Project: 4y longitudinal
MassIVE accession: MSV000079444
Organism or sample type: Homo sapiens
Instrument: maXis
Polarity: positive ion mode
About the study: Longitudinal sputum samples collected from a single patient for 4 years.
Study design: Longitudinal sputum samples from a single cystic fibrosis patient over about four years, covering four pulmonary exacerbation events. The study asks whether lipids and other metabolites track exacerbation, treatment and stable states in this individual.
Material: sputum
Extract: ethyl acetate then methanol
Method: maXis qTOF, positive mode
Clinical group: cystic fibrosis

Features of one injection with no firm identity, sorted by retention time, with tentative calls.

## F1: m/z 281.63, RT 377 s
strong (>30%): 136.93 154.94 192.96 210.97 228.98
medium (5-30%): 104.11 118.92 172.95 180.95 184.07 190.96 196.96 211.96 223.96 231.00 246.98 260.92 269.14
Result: Likely inorganic or metal-containing ion. Confidence 0.80.

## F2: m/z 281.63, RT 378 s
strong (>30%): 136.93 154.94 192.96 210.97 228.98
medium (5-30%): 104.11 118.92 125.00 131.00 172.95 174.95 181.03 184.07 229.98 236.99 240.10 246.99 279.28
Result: Likely inorganic or metal-containing ion. Confidence 0.80.

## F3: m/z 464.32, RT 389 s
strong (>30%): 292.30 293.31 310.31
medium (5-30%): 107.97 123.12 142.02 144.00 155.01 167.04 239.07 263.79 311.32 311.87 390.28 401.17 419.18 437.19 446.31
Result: Fragment formulas: 310.31 C20H40NO+, 239.07 C8H16O6P+, 155.01 C3H8O5P+, 123.12 C9H15+. Best ion formula, uncertain: C23H47NO6P+.

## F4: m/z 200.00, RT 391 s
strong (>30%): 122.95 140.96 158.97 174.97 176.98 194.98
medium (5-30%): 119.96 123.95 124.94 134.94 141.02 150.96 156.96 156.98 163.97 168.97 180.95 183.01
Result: Likely inorganic or metal-containing ion. Confidence 0.65.

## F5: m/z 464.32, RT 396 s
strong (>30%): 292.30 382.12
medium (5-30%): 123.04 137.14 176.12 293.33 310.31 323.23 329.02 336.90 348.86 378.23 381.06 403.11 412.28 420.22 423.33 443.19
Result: Best ion formula, uncertain: C23H47NO6P+. This scan alone may not settle the call.

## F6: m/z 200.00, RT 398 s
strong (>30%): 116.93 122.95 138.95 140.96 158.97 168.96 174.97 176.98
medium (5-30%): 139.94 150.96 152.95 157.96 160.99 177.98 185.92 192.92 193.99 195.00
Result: Likely inorganic or metal-containing ion. Confidence 0.80.

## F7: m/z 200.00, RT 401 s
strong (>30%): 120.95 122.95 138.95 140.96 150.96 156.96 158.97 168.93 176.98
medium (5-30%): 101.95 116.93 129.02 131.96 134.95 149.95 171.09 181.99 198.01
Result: Likely inorganic or metal-containing ion. Confidence 0.80.

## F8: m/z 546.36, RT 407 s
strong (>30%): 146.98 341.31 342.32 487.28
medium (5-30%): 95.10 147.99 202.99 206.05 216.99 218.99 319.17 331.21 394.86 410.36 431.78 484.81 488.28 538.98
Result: Tentatively the lipid LPC 18:0 or its isomer PC O-18:0 (C26H54NO7P, [M+Na]+).
